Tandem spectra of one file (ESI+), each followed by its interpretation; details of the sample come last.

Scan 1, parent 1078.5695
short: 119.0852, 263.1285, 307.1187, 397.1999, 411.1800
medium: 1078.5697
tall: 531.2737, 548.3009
Ion formula probably C66H80NO12+. This ion alone may not settle the call. Much of the strong signal is not assigned to this ion. Elutes at 2.1 min.

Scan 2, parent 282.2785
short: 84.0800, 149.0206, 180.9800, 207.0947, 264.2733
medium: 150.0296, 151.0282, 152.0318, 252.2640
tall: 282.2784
Ion formula probably C18H36NO+. May be an in-source fragment. Elutes at 1.6 min.

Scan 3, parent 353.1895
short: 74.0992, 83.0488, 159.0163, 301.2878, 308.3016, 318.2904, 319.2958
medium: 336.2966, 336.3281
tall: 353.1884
Unassigned. Elutes at 2.0 min.

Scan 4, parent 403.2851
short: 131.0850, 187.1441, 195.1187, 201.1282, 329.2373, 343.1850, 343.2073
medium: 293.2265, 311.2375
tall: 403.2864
Ion formula probably C25H39O4+. Confidence 0.80. Elutes at 2.0 min.
Peaks:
131.0850: C10H11+
201.1282: C14H17O+
293.2265: C22H29+
311.2375: C22H31O+
403.2864: C25H39O4+ (precursor)

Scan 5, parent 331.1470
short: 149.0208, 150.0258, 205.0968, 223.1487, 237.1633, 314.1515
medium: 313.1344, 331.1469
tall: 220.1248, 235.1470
Mass differences fit H2O to 313.1344. Formula candidates: C18H23N2O2S+ (score 0.53, explains 73%). Top candidate: [M+H]+ of C18H22N2O2S. Under C18H23N2O2S+: assigned ions: 313.1344 C18H21N2OS+, 237.1633 C18H21+, 235.1470 C18H19+, 223.1487 C17H19+, 205.0968 C11H13N2O2+. Elutes at 1.9 min.

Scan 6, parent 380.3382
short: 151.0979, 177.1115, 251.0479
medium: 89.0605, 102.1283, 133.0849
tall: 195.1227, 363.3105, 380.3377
Likely 3,6,9,12-Tetraoxatetracosan-1-ol, CCCCCCCCCCCCOCCOCCOCCOCCO or a close isomer (C20H42O5, [M+NH4]+). Class: Organooxygen compounds. Confidence 0.79. Elutes at 1.8 min.
Peaks:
195.1227: C8H19O5+
363.3105: C20H43O5+
380.3377: C20H46NO5+ (precursor)
Ranked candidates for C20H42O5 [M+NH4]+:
3,6,9,12-Tetraoxatetracosan-1-ol, CCCCCCCCCCCCOCCOCCOCCOCCO: 79%
2-[2-[2-[2-(3-methylundecoxy)ethoxy]ethoxy]ethoxy]ethanol, CCCCCCCCC(C)CCOCCOCCOCCOCCO: 4%
other: 17%

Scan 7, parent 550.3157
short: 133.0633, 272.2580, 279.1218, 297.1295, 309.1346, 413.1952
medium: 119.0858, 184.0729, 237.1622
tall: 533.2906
Mass differences fit NH3 to 533.2906. Fragments with one fitting formula: 119.0858 C9H11+. Elutes at 1.8 min.

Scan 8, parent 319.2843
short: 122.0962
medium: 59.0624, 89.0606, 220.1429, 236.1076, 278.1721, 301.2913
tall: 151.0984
Fragments with one fitting formula: 122.0962 C8H12N+, 89.0606 C4H9O2+. Commonly read as 89.0606 (polyethylene glycol unit), though other structures fit. Elutes at 1.9 min.

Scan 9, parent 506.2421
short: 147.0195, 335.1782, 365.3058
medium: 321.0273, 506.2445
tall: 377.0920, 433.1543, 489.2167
Ion C23H42NO7P2+, likely [M+NH4]+ of C23H38O7P2; structure open. Confidence 0.81. Elutes at 2.1 min.
Peaks:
147.0195: C5H8O3P+
321.0273: C11H15O7P2+
377.0920: C15H23O7P2+
433.1543: C19H31O7P2+
489.2167: C23H39O7P2+
506.2445: C23H42NO7P2+ (precursor)
Ranked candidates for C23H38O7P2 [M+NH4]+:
CC(C)(C)c1cc(C(C)(C)C)c(OP2OCC3(CO2)COP(=O)(O)OC3)c(C(C)(C)C)c1 (in silico): 18%
other: 82%

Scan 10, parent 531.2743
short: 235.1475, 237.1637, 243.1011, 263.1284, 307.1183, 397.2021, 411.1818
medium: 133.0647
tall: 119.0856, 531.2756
Ion formula probably C33H39O6+. This ion alone may not settle the call. Confidence 0.88. Elutes at 2.1 min.
Peaks:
119.0856: C9H11+
133.0647: C9H9O+
235.1475: C18H19+
263.1284: C15H19O4+
307.1183: C16H19O6+
397.2021: C24H29O5+
411.1818: C24H27O6+
531.2756: C33H39O6+ (precursor)

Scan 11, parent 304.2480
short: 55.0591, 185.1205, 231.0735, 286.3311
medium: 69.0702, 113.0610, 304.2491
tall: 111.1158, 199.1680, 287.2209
Likely 2,2,4-Trimethyl-1,3-pentadienol diisobutyrate, CC(C)C(=O)OCC(C)(C)C(OC(=O)C(C)C)C(C)C (C16H30O4, [M+NH4]+). Class: Carboxylic acids and derivatives. Confidence 0.88. Elutes at 1.6 min.
Peaks:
69.0702: C5H9+
111.1158: C8H15+
199.1680: C12H23O2+
287.2209: C16H31O4+
304.2491: C16H34NO4+ (precursor)
Ranked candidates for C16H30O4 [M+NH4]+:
2,2,4-Trimethyl-1,3-pentadienol diisobutyrate, CC(C)C(=O)OCC(C)(C)C(OC(=O)C(C)C)C(C)C: 88%
other: 12%

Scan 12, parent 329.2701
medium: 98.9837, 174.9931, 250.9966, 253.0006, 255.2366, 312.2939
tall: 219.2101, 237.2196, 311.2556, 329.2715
Formula candidates: C19H37O4+ (score 0.87, explains 31%). Top candidate: [M+H]+ of C19H36O4. Under C19H37O4+: assigned ions: 311.2556 C19H35O3+, 237.2196 C16H29O+, 219.2101 C16H27+. Elutes at 1.9 min.

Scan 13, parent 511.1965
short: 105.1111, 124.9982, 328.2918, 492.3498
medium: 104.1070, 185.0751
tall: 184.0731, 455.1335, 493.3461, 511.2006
Mass differences fit C4H8 to 455.1335. Fragments with one fitting formula: 104.1070 C5H14NO+. Commonly read as 104.1070 (choline), though other structures fit. Elutes at 2.1 min.

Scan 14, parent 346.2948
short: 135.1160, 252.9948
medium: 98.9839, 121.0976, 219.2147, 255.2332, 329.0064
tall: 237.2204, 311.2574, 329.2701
Ion C19H40NO4+, likely [M+NH4]+ of C19H36O4; structure open. Class: Glycerolipids. Confidence 0.97. Elutes at 1.9 min.
Peaks:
135.1160: C10H15+
237.2204: C16H29O+
255.2332: C16H31O2+
311.2574: C19H35O3+
329.2701: C19H37O4+

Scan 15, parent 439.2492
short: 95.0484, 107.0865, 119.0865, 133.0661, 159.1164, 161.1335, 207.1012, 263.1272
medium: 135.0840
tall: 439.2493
Fragments with one fitting formula: 161.1335 C12H17+, 159.1164 C12H15+, 119.0865 C9H11+, 107.0865 C8H11+. Elutes at 1.8 min.

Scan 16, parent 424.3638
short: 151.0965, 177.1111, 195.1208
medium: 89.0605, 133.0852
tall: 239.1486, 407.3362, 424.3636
Likely Laureth-5, CCCCCCCCCCCCOCCOCCOCCOCCOCCO or a close isomer (C22H46O6, [M+NH4]+). Class: Organooxygen compounds. Confidence 0.78. Elutes at 1.7 min.
Peaks:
239.1486: C10H23O6+
407.3362: C22H47O6+
424.3636: C22H50NO6+ (precursor)
Ranked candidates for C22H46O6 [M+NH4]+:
Laureth-5, CCCCCCCCCCCCOCCOCCOCCOCCOCCO: 78%
CCCCCCCCCCC(C)OCCOCCOCCOCCOCCO: 4%
other: 18%

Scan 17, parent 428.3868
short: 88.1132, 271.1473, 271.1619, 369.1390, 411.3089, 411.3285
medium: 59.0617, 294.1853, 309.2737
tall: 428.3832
Fragments with one fitting formula: 88.1132 C5H14N+. Elutes at 1.9 min.

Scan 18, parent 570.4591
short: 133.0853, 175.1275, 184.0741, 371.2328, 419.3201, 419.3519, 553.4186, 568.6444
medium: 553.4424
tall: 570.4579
The ion is C29H64NO9+. A better scan would help confirm this. Elutes at 1.6 min.

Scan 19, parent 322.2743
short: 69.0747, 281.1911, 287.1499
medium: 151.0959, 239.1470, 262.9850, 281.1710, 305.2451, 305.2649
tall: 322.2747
Ion formula probably C20H36NO2+. Elutes at 1.9 min.

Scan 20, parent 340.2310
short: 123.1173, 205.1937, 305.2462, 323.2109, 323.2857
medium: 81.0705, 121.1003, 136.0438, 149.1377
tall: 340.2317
Likely S-[(2E,6E)-farnesyl]-cysteine methyl ester, COC(=O)C(N)CSCC=C(C)CCC=C(C)CCC=C(C)C (C19H33NO2S, [M+H]+). Class: Prenol lipids. Confidence 0.74. Elutes at 1.8 min.
Peaks:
81.0705: C6H9+
121.1003: C9H13+
123.1173: C9H15+ (*C=C(C)CCC=C(C)C)
136.0438: C4H10NO2S+ (*SCC(N)C(=O)OC)
205.1937: C15H25+ (*CC=C(C)CCC=C(C)CCC=C(C)C)
340.2317: C19H34NO2S+ (precursor)
Ranked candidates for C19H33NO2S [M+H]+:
S-[(2E,6E)-farnesyl]-cysteine methyl ester, COC(=O)C(N)CSCC=C(C)CCC=C(C)CCC=C(C)C: 74%
other: 26%

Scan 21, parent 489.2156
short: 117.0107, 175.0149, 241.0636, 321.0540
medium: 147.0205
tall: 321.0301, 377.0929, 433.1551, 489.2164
Ion formula probably C23H39O7P2+. This ion alone may not settle the call. Confidence 0.77. Elutes at 2.1 min.
Peaks:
147.0205: C5H8O3P+
321.0301: C11H15O7P2+
377.0929: C15H23O7P2+
433.1551: C19H31O7P2+
489.2164: C23H39O7P2+ (precursor)

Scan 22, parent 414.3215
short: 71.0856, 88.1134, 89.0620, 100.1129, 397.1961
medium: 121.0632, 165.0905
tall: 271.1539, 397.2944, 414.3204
Tentatively CCCCCCC(C)(C)c1ccc(OCCOCCOCCOCCO)cc1 or a related isomer (C23H40O5, [M+NH4]+). A better scan would help confirm this. Confidence 0.51. Elutes at 1.5 min.
Peaks:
165.0905: C10H13O2+
271.1539: C14H23O5+
397.2944: C23H41O5+
414.3204: C23H44NO5+ (precursor)
Ranked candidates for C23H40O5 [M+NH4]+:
CCCCCCC(C)(C)c1ccc(OCCOCCOCCOCCO)cc1: 38%
nonoxynol 4, CCCCCCCCCc1ccc(OCCOCCOCCOCCO)cc1: 12%
CCCCCC(C)(CC)c1ccc(OCCOCCOCCOCCO)cc1: 3%
other: 47%

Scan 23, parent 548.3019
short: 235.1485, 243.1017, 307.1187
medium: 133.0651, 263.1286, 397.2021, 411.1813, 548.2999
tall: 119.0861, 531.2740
Ion C33H42NO6+, likely [M+NH4]+ of C33H38O6; structure open. Confidence 0.90. Elutes at 2.1 min.
Peaks:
119.0861: C9H11+
133.0651: C9H9O+
235.1485: C18H19+
263.1286: C15H19O4+
307.1187: C16H19O6+
397.2021: C24H29O5+
411.1813: C24H27O6+
531.2740: C33H39O6+
548.2999: C33H42NO6+ (precursor)

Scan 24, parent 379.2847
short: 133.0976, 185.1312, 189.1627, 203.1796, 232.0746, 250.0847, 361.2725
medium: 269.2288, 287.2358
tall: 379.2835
Tentatively the lipid MG 20:4 (C23H38O4, [M+H]+). Confidence 0.61. Elutes at 2.1 min.
Peaks:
185.1312: C14H17+
189.1627: C14H21+
203.1796: C15H23+
287.2358: C20H31O+
361.2725: C23H37O3+
379.2835: C23H39O4+ (precursor)

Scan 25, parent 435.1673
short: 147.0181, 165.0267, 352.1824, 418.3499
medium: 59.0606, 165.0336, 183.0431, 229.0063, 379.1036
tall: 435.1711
Mass differences fit C4H8 to 379.1036. Fragments with one fitting formula: 59.0606 C2H7N2+. Elutes at 1.9 min.

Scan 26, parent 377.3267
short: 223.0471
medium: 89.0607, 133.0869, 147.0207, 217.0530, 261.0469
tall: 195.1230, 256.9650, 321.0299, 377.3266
Ion C21H45O5+, likely [M+H]+ of C21H44O5; structure open. Elutes at 2.1 min.

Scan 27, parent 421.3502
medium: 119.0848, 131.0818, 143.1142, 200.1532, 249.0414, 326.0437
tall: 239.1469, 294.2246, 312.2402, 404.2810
No confident match or formula. Elutes at 2.0 min.

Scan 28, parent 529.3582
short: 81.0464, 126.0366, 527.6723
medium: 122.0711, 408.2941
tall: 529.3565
Ion C30H49N4O2S+, likely [M]+ of C30H49N4O2S; structure open. Class: Diazines. Confidence 0.88. Elutes at 1.9 min.
Peaks:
122.0711: C6H8N3+
126.0366: C6H8NS+
408.2941: C24H42NO2S+
529.3565: C30H49N4O2S+ (precursor)
Ranked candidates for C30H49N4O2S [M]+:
CCCCCCCCC=CCCCCCCCC(=O)OCCc1sc[n+](Cc2cnc(C)nc2N)c1C (in silico): 14%
other: 86%

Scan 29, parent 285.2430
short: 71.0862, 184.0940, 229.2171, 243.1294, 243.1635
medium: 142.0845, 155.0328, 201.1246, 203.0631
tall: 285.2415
Ion formula probably C17H33O3+. Elutes at 1.8 min.

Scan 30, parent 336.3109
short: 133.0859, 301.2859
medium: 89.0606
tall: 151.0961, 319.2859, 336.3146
Mass differences fit NH3 to 319.2859. Fragments with one fitting formula: 89.0606 C4H9O2+. Commonly read as 89.0606 (polyethylene glycol unit), though other structures fit. Elutes at 1.8 min.

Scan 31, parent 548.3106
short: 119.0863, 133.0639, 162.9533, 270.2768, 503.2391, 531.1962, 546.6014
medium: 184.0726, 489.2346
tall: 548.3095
Mass differences fit C3H9N to 489.2346. Fragments with one fitting formula: 119.0863 C9H11+. Elutes at 1.8 min.

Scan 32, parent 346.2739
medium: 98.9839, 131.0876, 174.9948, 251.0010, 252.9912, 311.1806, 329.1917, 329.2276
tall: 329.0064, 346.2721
Ion formula probably C22H36NO2+. Much of the strong signal is not assigned to this ion. Elutes at 1.7 min.

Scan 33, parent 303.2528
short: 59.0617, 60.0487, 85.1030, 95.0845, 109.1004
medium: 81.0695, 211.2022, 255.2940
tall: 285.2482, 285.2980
The ion is C17H35O4+. A better scan would help confirm this. Elutes at 1.8 min.

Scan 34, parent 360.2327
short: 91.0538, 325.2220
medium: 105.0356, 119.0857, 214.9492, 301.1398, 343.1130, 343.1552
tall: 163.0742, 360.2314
Fragments with one fitting formula: 119.0857 C9H11+, 91.0538 C7H7+. Elutes at 1.5 min.

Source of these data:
Sample origin: Homo sapiens
Study design: Lipidomics of HuH-7_Lok liver cell lines with stable overexpression or shRNA knockdown of NAFLD-associated genes such as PNPLA3, GCKR, PPP1R3B and TM6SF2. All cells were loaded with oleate-BSA before collection. The design compares modified lines with vector or non-targeting controls.
This injection: genotype: PNPLA3 I148M variant overexpression; dose: 200 µM oleate for 24 h; medium: delipidated serum DMEM; material: HuH-7_Lok liver cell line cells; treatment: BSA-oleate; strain: HuH-7_Lok
Study: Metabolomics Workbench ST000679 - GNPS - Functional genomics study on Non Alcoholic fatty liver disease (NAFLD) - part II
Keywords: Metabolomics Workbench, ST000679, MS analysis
